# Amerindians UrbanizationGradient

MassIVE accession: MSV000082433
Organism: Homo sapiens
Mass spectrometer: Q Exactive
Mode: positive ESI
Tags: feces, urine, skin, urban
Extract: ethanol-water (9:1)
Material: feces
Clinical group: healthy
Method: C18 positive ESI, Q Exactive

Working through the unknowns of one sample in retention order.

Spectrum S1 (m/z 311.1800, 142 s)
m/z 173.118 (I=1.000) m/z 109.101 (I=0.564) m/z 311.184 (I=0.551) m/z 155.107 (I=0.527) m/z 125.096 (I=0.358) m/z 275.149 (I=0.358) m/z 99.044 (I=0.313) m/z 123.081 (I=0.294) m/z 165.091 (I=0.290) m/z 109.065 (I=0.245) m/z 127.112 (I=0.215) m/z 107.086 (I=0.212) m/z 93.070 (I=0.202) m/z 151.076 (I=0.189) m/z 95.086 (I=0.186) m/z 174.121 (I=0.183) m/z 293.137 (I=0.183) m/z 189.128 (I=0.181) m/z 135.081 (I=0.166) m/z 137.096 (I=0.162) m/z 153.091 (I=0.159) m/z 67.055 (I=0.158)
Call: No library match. Candidate ion formulas, none certain: C12H27N2O7+ (score 0.08, explains 82%). Fragments with one fitting formula: 109.101 C8H13+, 107.086 C8H11+, 95.086 C7H11+, 93.070 C7H9+, 67.055 C5H7+.

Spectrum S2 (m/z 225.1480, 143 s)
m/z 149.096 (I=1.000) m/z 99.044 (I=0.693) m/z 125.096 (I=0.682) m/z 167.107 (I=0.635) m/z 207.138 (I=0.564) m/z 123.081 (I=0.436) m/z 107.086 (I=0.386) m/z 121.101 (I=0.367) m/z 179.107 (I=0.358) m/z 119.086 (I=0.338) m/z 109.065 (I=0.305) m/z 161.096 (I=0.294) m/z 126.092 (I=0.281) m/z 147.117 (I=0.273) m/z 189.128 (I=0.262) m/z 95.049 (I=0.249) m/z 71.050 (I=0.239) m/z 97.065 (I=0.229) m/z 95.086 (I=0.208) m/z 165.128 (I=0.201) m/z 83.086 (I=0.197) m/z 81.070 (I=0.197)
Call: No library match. Formula: undetermined. Neutral losses: H2O to 207.138, 2 H2O to 189.128, C2H6O to 179.107, C2H4O2 to 165.128. Fragments with one fitting formula: 147.117 C11H15+, 119.086 C9H11+, 107.086 C8H11+, 95.086 C7H11+, 83.086 C6H11+, 81.070 C6H9+, 71.050 C4H7O+.

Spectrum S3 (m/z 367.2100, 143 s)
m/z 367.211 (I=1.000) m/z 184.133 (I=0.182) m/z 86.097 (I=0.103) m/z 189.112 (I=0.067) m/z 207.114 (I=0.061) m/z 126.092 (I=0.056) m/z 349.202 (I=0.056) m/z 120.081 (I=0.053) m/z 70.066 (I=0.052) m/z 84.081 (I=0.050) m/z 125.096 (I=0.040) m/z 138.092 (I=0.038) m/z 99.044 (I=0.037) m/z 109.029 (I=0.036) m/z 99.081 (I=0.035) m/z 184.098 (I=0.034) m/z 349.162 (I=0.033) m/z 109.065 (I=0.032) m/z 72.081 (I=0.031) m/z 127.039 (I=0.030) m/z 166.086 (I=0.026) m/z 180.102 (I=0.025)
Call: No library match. Formula: undetermined. Fragments with one fitting formula: 120.081 C8H10N+, 86.097 C5H12N+, 84.081 C5H10N+, 72.081 C4H10N+, 70.066 C4H8N+.

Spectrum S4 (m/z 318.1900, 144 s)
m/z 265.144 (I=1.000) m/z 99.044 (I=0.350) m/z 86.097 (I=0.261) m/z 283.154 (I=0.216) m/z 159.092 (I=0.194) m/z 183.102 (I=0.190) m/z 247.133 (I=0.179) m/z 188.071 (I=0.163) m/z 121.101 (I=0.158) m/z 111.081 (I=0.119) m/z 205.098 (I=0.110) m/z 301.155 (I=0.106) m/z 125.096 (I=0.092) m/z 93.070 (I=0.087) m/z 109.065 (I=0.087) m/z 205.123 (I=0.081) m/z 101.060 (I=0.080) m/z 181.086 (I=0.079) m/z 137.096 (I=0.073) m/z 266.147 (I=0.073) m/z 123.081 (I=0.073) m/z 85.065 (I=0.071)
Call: Ion formula probably C15H28NO6+. A better scan would help confirm this. Confidence 0.83.
Fragment ions: m/z 283.154 C15H23O5+; m/z 265.144 C15H21O4+; m/z 247.133 C15H19O3+; m/z 205.123 C13H17O2+; m/z 183.102 C10H15O3+; m/z 137.096 C9H13O+; m/z 125.096 C8H13O+; m/z 123.081 C8H11O+; m/z 111.081 C7H11O+; m/z 109.065 C7H9O+; m/z 101.060 C5H9O2+; m/z 99.044 C5H7O2+; m/z 93.070 C7H9+; m/z 85.065 C5H9O+

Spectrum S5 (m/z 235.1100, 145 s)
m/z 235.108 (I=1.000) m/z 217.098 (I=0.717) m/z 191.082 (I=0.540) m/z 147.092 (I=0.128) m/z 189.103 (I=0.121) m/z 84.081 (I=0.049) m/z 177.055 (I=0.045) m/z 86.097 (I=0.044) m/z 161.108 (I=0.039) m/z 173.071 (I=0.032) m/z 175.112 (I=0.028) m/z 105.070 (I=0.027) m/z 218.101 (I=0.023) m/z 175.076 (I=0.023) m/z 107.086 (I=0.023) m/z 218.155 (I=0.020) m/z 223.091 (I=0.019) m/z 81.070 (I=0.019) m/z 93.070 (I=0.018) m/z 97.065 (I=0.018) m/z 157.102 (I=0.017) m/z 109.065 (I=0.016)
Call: Likely formula C12H14N2O3 ([M+H]+, ion C12H15N2O3+). Confidence 0.83.
Fragment ions: m/z 235.108 C12H15N2O3+ (precursor); m/z 217.098 C12H13N2O2+; m/z 191.082 C10H11N2O2+; m/z 189.103 C11H13N2O+; m/z 177.055 C10H9O3+; m/z 173.071 C10H9N2O+; m/z 161.108 C10H13N2+; m/z 147.092 C9H11N2+; m/z 84.081 C5H10N+

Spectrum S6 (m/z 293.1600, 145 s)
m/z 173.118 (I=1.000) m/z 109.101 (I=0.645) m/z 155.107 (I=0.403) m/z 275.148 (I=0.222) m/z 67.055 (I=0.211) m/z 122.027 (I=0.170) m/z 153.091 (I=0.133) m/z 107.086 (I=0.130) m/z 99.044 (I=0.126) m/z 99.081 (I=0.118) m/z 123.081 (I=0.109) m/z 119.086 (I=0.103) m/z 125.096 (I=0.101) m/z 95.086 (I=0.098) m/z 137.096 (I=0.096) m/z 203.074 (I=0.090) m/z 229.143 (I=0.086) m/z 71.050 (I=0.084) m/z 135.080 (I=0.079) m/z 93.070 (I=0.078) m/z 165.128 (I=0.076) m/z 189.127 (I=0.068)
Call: Tentatively the lipid MG 10:1;O3 (C13H24O7, [M+H]+). Confidence 0.72.
Fragment ions: m/z 275.148 C13H23O6+; m/z 229.143 C12H21O4+; m/z 173.118 C9H17O3+; m/z 165.128 C11H17O+; m/z 155.107 C9H15O2+; m/z 153.091 C9H13O2+; m/z 137.096 C9H13O+; m/z 135.080 C9H11O+; m/z 125.096 C8H13O+; m/z 123.081 C8H11O+; m/z 119.086 C9H11+; m/z 109.101 C8H13+; m/z 107.086 C8H11+; m/z 99.081 C6H11O+; m/z 99.044 C5H7O2+; m/z 95.086 C7H11+; m/z 93.070 C7H9+; m/z 71.050 C4H7O+; m/z 67.055 C5H7+

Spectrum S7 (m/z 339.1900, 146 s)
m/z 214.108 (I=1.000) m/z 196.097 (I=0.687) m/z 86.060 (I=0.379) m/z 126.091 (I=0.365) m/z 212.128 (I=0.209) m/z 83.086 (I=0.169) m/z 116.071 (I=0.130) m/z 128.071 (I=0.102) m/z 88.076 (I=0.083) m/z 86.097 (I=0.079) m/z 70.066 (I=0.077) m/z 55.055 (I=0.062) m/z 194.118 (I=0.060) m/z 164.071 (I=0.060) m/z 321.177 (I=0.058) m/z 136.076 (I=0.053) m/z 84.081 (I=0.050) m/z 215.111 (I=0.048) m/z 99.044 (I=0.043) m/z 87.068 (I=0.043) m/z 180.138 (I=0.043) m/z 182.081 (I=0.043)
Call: Ion formula probably C17H27N2O5+. This ion alone may not settle the call. Confidence 0.51.
Fragment ions: m/z 214.108 C10H16NO4+; m/z 212.128 C11H18NO3+; m/z 196.097 C10H14NO3+; m/z 194.118 C11H16NO2+; m/z 182.081 C9H12NO3+; m/z 180.138 C11H18NO+; m/z 164.071 C9H10NO2+; m/z 136.076 C8H10NO+; m/z 128.071 C6H10NO2+; m/z 126.091 C7H12NO+; m/z 116.071 C5H10NO2+; m/z 99.044 C5H7O2+; m/z 88.076 C4H10NO+; m/z 86.097 C5H12N+; m/z 86.060 C4H8NO+; m/z 84.081 C5H10N+; m/z 83.086 C6H11+; m/z 70.066 C4H8N+; m/z 55.055 C4H7+

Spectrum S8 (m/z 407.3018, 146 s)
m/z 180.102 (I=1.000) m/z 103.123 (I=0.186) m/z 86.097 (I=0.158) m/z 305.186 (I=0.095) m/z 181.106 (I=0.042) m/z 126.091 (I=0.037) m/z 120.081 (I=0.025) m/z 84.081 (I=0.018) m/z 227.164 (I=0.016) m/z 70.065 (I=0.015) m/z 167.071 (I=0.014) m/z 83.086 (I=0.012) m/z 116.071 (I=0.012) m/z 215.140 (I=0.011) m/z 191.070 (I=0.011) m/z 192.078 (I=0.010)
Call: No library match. Candidate ion formulas, none certain: C22H39N4O3+ (score 0.49, explains 95%). Fragments with one fitting formula: 103.123 C5H15N2+, 86.097 C5H12N+.

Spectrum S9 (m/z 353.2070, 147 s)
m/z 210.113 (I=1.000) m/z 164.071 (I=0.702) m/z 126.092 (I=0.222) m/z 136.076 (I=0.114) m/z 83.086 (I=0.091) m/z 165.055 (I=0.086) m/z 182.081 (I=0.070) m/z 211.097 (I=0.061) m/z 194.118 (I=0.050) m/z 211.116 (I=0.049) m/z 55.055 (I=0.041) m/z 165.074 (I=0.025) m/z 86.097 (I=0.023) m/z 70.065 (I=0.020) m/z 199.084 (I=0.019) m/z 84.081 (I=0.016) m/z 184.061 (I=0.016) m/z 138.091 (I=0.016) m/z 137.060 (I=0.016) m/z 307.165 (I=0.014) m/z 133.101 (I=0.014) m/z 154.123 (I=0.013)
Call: Ion formula probably C18H29N2O5+. A better scan would help confirm this. Confidence 0.62.
Fragment ions: m/z 211.097 C11H15O4+; m/z 210.113 C11H16NO3+; m/z 194.118 C11H16NO2+; m/z 182.081 C9H12NO3+; m/z 165.055 C9H9O3+; m/z 164.071 C9H10NO2+; m/z 136.076 C8H10NO+; m/z 126.092 C7H12NO+; m/z 83.086 C6H11+; m/z 55.055 C4H7+

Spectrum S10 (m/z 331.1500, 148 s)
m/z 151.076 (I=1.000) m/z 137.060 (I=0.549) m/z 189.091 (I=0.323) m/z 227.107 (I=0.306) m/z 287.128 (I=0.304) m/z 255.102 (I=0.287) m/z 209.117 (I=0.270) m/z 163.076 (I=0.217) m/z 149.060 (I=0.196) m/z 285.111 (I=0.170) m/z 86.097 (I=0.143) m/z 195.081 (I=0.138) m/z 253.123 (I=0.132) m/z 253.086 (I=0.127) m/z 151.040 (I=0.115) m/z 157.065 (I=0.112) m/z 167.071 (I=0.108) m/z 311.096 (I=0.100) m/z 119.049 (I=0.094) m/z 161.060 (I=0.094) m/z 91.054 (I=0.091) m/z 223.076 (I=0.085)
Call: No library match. Formula: undetermined. Fragments with one fitting formula: 91.054 C7H7+, 86.097 C5H12N+.

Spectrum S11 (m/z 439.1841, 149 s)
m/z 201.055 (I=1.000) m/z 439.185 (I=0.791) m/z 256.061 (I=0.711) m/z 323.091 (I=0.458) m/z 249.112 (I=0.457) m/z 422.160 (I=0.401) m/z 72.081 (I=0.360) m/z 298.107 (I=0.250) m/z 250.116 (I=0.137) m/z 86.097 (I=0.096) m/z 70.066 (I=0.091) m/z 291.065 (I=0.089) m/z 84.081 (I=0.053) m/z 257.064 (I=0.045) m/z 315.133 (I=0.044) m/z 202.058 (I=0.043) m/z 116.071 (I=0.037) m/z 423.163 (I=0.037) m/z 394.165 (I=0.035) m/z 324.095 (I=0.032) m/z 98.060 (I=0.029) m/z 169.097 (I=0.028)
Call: Likely formula C24H26N2O6 ([M+H]+, ion C24H27N2O6+). Confidence 0.85.
Fragment ions: m/z 439.185 C24H27N2O6+ (precursor); m/z 422.160 C24H24NO6+; m/z 323.091 C19H15O5+; m/z 315.133 C17H19N2O4+; m/z 298.107 C17H16NO4+; m/z 291.065 C18H11O4+; m/z 256.061 C14H10NO4+; m/z 249.112 C14H17O4+; m/z 201.055 C12H9O3+; m/z 86.097 C5H12N+; m/z 84.081 C5H10N+; m/z 72.081 C4H10N+; m/z 70.066 C4H8N+

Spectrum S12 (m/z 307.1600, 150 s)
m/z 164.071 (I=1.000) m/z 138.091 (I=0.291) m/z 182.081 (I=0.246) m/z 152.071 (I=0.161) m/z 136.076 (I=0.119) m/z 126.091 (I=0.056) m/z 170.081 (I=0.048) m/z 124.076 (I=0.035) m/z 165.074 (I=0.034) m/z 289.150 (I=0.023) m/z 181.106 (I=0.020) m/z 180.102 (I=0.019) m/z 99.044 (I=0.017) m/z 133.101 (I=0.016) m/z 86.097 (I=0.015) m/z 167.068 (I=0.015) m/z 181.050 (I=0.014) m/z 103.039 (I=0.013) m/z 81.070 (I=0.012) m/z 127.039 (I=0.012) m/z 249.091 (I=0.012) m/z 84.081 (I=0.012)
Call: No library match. Candidate ion formulas, none certain: C11H23N4O6+ (score 0.40, explains 100%).

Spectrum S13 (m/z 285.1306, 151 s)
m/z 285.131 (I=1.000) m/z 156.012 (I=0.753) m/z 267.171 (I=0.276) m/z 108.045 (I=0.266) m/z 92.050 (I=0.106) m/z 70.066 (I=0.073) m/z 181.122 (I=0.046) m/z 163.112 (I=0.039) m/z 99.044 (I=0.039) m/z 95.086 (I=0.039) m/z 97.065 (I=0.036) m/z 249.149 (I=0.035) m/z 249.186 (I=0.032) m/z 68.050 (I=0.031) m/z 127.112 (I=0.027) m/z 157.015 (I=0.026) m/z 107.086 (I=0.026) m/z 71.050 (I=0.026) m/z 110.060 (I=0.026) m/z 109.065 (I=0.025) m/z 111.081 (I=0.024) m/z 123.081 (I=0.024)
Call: Ion formula probably C12H22NaO6+. This ion alone may not settle the call. Some main peaks are unassigned, so the spectrum may be mixed.

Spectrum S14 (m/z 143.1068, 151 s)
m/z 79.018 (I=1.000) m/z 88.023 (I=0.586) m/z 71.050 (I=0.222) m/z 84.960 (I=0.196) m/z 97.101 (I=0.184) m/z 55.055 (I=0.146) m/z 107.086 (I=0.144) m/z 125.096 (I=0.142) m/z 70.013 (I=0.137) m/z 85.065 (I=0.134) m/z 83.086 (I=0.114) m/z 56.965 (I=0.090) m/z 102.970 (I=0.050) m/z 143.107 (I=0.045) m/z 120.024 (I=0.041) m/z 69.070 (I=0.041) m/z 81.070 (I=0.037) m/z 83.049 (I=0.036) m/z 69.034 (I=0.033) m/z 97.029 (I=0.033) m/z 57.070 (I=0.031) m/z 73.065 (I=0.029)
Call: Likely formula C8H14O2 ([M+H]+, ion C8H15O2+). Some main peaks are unassigned, so the spectrum may be mixed.

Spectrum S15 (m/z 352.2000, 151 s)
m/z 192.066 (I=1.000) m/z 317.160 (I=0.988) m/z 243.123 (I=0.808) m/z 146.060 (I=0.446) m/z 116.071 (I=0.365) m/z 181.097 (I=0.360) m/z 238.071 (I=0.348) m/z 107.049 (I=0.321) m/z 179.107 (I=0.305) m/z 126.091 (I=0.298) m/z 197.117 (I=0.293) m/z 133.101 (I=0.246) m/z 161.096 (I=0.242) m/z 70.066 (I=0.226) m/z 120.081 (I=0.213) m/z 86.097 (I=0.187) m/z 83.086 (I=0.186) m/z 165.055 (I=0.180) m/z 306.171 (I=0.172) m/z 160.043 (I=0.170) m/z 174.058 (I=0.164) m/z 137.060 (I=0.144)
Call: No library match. Formula: undetermined. Fragments with one fitting formula: 133.101 C10H13+, 120.081 C8H10N+, 116.071 C5H10NO2+, 86.097 C5H12N+, 83.086 C6H11+, 70.066 C4H8N+.

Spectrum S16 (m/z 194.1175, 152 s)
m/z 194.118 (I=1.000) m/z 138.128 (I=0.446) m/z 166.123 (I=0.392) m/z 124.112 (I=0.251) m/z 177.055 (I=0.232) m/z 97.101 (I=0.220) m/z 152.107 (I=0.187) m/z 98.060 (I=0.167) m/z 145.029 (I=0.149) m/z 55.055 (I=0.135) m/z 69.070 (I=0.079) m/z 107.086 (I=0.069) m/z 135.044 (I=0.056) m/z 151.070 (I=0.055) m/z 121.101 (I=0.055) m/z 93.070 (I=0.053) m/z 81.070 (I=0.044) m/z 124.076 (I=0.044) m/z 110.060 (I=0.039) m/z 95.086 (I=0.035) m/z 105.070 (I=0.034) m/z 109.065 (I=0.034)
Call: Ion formula probably C11H16NO2+. Confidence 0.74.
Fragment ions: m/z 194.118 C11H16NO2+ (precursor); m/z 166.123 C10H16NO+; m/z 152.107 C9H14NO+; m/z 138.128 C9H16N+; m/z 135.044 C8H7O2+; m/z 124.112 C8H14N+; m/z 124.076 C7H10NO+; m/z 110.060 C6H8NO+; m/z 109.065 C7H9O+; m/z 107.086 C8H11+; m/z 105.070 C8H9+; m/z 98.060 C5H8NO+; m/z 97.101 C7H13+; m/z 95.086 C7H11+; m/z 93.070 C7H9+; m/z 81.070 C6H9+; m/z 69.070 C5H9+; m/z 55.055 C4H7+

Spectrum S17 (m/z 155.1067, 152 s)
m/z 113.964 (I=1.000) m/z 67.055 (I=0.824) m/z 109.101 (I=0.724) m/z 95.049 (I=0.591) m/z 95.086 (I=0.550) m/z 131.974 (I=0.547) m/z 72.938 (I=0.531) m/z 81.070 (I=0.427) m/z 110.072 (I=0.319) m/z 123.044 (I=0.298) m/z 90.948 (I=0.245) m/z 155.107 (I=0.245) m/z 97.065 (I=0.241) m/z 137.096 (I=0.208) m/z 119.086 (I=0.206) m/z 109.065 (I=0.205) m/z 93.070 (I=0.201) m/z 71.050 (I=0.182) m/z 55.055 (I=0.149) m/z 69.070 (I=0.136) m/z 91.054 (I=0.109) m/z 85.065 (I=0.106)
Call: Composition C9H15O2+; not identified further. Confidence 1.00.
Fragment ions: m/z 155.107 C9H15O2+ (precursor); m/z 137.096 C9H13O+; m/z 119.086 C9H11+; m/z 109.101 C8H13+; m/z 109.065 C7H9O+; m/z 97.065 C6H9O+; m/z 95.086 C7H11+; m/z 95.049 C6H7O+; m/z 93.070 C7H9+; m/z 91.054 C7H7+; m/z 85.065 C5H9O+; m/z 81.070 C6H9+; m/z 71.050 C4H7O+; m/z 69.070 C5H9+; m/z 67.055 C5H7+; m/z 55.055 C4H7+

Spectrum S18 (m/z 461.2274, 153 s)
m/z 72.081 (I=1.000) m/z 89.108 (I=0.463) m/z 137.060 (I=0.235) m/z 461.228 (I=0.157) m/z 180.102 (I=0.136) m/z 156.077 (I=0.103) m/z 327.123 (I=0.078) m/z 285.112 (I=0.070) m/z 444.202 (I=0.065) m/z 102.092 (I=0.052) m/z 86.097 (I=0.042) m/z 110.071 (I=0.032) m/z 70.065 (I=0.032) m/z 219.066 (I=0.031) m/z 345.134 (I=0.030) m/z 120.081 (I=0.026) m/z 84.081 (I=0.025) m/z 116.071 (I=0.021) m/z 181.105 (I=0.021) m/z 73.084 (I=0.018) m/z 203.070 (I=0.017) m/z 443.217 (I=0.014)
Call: Likely formula C24H32N2O7 ([M+H]+, ion C24H33N2O7+). A better scan would help confirm this. Confidence 0.81.
Fragment ions: m/z 461.228 C24H33N2O7+ (precursor); m/z 444.202 C24H30NO7+; m/z 327.123 C19H19O5+; m/z 285.112 C17H17O4+; m/z 180.102 C10H14NO2+; m/z 137.060 C8H9O2+; m/z 102.092 C5H12NO+; m/z 89.108 C4H13N2+; m/z 86.097 C5H12N+; m/z 72.081 C4H10N+

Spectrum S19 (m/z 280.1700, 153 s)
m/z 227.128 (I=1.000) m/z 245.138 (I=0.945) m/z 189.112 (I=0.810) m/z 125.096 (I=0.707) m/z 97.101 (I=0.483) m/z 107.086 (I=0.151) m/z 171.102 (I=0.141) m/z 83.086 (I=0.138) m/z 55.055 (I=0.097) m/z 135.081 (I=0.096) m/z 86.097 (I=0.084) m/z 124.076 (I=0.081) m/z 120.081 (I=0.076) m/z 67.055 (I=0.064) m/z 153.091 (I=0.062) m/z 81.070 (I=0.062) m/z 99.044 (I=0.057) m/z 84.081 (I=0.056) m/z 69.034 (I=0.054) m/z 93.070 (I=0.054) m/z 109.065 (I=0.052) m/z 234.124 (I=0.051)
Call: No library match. Formula: undetermined. Fragments with one fitting formula: 120.081 C8H10N+, 107.086 C8H11+, 97.101 C7H13+, 93.070 C7H9+, 86.097 C5H12N+, 84.081 C5H10N+, 83.086 C6H11+, 81.070 C6H9+, 69.034 C4H5O+, 67.055 C5H7+, 55.055 C4H7+.

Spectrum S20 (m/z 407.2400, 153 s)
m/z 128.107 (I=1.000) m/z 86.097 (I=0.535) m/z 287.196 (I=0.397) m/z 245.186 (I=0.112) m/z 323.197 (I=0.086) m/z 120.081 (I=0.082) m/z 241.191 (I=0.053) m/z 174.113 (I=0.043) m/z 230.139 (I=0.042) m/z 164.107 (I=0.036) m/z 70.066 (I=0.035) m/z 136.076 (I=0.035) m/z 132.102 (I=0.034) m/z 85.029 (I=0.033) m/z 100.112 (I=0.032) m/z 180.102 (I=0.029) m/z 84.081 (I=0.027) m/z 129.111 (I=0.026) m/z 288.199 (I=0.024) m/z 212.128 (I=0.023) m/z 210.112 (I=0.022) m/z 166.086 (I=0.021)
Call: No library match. Candidate ion formulas, none certain: C18H35N2O8+ (score 0.12, explains 95%). Neutral losses: C6H10O5 to 245.186. Fragments with one fitting formula: 120.081 C8H10N+, 86.097 C5H12N+.

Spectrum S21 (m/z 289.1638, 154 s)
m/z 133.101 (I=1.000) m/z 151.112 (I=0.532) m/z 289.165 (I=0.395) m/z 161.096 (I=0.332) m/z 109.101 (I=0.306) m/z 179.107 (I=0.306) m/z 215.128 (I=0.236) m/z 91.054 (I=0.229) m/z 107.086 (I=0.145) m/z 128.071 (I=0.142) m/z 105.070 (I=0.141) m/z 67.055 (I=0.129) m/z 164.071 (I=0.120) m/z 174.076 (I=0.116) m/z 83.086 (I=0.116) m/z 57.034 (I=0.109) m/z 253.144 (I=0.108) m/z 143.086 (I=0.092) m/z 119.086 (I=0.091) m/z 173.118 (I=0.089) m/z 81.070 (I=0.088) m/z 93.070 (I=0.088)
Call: Tentatively the lipid MG 11:2;O2 (C14H24O6, [M+H]+). Confidence 0.55.
Fragment ions: m/z 289.165 C14H25O6+ (precursor); m/z 253.144 C14H21O4+; m/z 215.128 C11H19O4+; m/z 179.107 C11H15O2+; m/z 173.118 C9H17O3+; m/z 161.096 C11H13O+; m/z 151.112 C10H15O+; m/z 143.086 C11H11+; m/z 133.101 C10H13+; m/z 119.086 C9H11+; m/z 109.101 C8H13+; m/z 107.086 C8H11+; m/z 105.070 C8H9+; m/z 93.070 C7H9+; m/z 91.054 C7H7+; m/z 83.086 C6H11+; m/z 81.070 C6H9+; m/z 67.055 C5H7+; m/z 57.034 C3H5O+

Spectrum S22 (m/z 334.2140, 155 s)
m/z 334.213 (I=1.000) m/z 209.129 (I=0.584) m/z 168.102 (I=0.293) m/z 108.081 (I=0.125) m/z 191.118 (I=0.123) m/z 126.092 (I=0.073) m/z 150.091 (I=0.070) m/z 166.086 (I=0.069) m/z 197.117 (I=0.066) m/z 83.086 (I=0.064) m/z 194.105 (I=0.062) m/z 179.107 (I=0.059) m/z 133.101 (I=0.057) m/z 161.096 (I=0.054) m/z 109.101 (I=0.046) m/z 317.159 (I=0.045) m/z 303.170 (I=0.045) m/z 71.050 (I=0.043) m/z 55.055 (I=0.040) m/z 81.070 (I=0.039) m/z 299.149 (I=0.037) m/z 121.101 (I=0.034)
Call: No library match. Formula: undetermined. Fragments with one fitting formula: 133.101 C10H13+, 109.101 C8H13+, 108.081 C7H10N+, 83.086 C6H11+, 81.070 C6H9+, 71.050 C4H7O+, 55.055 C4H7+.
